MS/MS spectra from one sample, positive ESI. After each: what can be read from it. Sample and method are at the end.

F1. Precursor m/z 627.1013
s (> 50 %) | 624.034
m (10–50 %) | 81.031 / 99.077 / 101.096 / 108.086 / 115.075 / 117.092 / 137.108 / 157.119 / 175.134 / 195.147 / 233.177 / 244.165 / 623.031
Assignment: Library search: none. No confident formula. Low-mass fragments fit 115.075 C6H11O2+, 101.096 C6H13O+. Observed at 519 s.

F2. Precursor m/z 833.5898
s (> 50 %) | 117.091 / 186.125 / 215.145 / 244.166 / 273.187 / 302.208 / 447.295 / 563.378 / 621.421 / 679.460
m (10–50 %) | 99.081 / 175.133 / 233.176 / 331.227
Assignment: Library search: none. No confident formula. Low-mass fragments fit 117.091 C6H13O2+, 99.081 C6H11O+. Observed at 517 s.

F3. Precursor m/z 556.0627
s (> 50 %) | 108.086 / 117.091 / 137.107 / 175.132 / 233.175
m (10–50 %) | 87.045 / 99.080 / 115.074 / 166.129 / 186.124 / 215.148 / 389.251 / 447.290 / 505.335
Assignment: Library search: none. No confident formula. Low-mass fragments fit 137.107 C8H13N2+, 117.091 C6H13O2+, 87.045 C4H7O2+. Observed at 518 s.

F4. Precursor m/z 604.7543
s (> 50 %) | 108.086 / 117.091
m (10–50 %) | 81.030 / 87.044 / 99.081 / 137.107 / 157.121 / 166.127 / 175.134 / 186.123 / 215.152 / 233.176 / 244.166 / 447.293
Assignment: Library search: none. No confident formula. Low-mass fragments fit 137.107 C8H13N2+, 99.081 C6H11O+, 87.044 C4H7O2+. Observed at 521 s.

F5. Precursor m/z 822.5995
s (> 50 %) | 117.091 [C6H13O2+] / 175.133 [C9H19O3+] / 204.155 / 233.175 [C12H25O4+] / 262.196 / 291.218 [C18H29NO2+•]
m (10–50 %) | 87.044 [C4H7O2+] / 99.080 [C6H11O+] / 101.096 [C6H13O+] / 108.086 / 115.077 / 137.107 / 157.122 [C9H17O2+] / 166.127
Assignment: Best ion formula, uncertain: C47H85NO8P+. Observed at 519 s.

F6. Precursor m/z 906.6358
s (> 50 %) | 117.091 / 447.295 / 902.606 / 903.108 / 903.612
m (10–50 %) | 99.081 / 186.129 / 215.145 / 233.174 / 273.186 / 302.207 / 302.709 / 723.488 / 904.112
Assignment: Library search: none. No confident formula. Low-mass fragments fit 117.091 C6H13O2+, 99.081 C6H11O+. Observed at 520 s.

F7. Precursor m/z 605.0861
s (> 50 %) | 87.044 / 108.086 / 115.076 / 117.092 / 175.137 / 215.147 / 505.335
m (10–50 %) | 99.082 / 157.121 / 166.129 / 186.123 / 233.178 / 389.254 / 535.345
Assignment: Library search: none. No confident formula. Low-mass fragments fit 115.076 C6H11O2+, 87.044 C4H7O2+. Observed at 522 s.

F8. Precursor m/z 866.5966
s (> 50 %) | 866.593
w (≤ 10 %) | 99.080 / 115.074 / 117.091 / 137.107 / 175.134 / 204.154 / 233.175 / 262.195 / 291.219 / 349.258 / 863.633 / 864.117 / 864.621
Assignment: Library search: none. No confident formula. Low-mass fragments fit 137.107 C8H13N2+, 117.091 C6H13O2+. Observed at 513 s.

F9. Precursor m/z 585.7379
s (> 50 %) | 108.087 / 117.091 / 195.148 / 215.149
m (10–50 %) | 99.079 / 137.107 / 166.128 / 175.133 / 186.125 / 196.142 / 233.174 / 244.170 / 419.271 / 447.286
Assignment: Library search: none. No confident formula. Low-mass fragments fit 137.107 C8H13N2+, 117.091 C6H13O2+. Observed at 513 s.

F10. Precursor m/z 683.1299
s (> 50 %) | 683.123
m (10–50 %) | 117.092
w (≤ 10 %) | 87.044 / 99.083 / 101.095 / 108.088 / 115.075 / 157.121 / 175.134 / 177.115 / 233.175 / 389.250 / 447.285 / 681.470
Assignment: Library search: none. No confident formula. Low-mass fragments fit 87.044 C4H7O2+. Observed at 523 s.

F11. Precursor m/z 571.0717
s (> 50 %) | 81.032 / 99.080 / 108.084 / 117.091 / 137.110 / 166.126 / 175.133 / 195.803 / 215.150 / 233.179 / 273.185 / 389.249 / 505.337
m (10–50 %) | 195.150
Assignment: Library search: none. No confident formula. Low-mass fragments fit 117.091 C6H13O2+, 99.080 C6H11O+. Observed at 515 s.

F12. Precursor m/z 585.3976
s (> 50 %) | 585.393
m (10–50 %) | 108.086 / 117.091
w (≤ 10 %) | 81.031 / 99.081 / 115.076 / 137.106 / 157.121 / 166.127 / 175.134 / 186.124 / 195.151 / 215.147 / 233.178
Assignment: Best ion formula, uncertain: C30H58NaO9+. This spectrum alone may not be enough to confirm it. Observed at 514 s.

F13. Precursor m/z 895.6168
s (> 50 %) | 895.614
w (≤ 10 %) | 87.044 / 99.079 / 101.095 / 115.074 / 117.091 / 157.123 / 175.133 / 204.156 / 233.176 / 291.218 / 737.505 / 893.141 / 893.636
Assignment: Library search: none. No confident formula. Low-mass fragments fit 117.091 C6H13O2+, 87.044 C4H7O2+. Observed at 524 s.

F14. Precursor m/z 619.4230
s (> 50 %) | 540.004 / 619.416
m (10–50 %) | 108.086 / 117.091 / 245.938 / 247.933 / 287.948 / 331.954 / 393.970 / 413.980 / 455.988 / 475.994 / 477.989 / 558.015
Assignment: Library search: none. No confident formula. Low-mass fragments fit 117.091 C6H13O2+. Observed at 519 s.

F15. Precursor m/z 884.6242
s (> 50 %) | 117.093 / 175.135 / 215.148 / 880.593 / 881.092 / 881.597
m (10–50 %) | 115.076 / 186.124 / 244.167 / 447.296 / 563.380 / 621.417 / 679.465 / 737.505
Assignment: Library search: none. No confident formula. Low-mass fragments fit 115.076 C6H11O2+. Observed at 522 s.

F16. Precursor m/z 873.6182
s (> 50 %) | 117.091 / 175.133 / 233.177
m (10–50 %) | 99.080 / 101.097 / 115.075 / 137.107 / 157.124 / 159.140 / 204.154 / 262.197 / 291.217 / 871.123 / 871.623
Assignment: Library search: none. No confident formula. Low-mass fragments fit 137.107 C8H13N2+, 117.091 C6H13O2+, 99.080 C6H11O+. Observed at 525 s.

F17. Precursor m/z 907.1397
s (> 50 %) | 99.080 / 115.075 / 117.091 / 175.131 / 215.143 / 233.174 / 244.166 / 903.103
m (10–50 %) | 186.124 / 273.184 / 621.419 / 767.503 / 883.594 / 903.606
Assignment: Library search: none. No confident formula. Low-mass fragments fit 115.075 C6H11O2+, 99.080 C6H11O+. Observed at 522 s.

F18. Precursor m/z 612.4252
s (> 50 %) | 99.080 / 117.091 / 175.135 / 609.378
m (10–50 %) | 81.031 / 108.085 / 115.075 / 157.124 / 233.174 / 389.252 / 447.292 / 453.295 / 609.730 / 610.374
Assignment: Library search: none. No confident formula. Low-mass fragments fit 117.091 C6H13O2+. Observed at 521 s.

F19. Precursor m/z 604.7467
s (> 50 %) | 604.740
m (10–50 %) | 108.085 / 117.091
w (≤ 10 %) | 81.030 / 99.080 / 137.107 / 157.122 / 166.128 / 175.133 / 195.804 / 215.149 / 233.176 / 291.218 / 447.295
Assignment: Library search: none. No confident formula. Low-mass fragments fit 157.122 C9H17O2+, 137.107 C8H13N2+, 117.091 C6H13O2+, 99.080 C6H11O+. Observed at 523 s.

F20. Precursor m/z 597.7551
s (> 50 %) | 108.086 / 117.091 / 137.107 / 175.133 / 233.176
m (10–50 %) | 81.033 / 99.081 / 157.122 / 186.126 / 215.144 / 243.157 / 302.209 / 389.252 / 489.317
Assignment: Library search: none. No confident formula. Low-mass fragments fit 137.107 C8H13N2+, 117.091 C6H13O2+, 99.081 C6H11O+. Observed at 522 s.

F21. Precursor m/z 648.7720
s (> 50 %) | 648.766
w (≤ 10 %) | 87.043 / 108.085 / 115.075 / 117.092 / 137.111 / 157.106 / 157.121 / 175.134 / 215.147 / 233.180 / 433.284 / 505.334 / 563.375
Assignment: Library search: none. No confident formula. Low-mass fragments fit 87.043 C4H7O2+. Observed at 516 s.

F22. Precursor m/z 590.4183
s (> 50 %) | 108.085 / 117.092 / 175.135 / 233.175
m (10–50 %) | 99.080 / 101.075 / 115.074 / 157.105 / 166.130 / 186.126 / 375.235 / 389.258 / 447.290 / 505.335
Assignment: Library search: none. No confident formula. Low-mass fragments fit 99.080 C6H11O+. Observed at 524 s.

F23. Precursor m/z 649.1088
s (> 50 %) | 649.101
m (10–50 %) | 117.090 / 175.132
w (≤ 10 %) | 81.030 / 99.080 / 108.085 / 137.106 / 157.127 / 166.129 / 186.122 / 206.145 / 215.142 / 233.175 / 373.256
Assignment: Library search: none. No confident formula. Observed at 515 s.

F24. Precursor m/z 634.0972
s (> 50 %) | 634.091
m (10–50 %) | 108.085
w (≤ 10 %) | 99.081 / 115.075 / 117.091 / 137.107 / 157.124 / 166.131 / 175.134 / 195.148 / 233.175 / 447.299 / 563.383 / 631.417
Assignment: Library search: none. No confident formula. Low-mass fragments fit 137.107 C8H13N2+, 117.091 C6H13O2+, 99.081 C6H11O+. Observed at 518 s.

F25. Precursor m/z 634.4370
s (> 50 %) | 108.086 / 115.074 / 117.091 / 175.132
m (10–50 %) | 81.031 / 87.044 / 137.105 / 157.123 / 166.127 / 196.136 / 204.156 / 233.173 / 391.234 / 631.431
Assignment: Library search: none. No confident formula. Low-mass fragments fit 117.091 C6H13O2+, 87.044 C4H7O2+. Observed at 516 s.

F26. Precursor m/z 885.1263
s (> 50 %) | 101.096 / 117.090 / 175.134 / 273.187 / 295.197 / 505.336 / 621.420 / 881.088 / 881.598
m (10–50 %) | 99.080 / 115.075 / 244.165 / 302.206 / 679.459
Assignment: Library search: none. No confident formula. Low-mass fragments fit 115.075 C6H11O2+, 101.096 C6H13O+, 99.080 C6H11O+. Observed at 522 s.

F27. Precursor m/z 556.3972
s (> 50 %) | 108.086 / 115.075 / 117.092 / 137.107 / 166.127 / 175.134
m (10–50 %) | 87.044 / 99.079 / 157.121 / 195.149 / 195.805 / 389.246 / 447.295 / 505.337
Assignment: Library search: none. No confident formula. Low-mass fragments fit 137.107 C8H13N2+, 115.075 C6H11O2+, 87.044 C4H7O2+. Observed at 519 s.

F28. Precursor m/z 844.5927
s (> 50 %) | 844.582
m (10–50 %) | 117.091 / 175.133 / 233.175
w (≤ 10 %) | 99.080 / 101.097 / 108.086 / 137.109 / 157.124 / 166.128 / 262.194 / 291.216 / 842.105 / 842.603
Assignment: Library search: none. No confident formula. Low-mass fragments fit 117.091 C6H13O2+, 99.080 C6H11O+. Observed at 515 s.

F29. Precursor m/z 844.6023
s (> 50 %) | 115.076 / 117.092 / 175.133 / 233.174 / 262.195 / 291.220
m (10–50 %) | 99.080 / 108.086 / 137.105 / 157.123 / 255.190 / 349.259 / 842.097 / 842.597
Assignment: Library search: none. No confident formula. Low-mass fragments fit 157.123 C9H17O2+. Observed at 514 s.
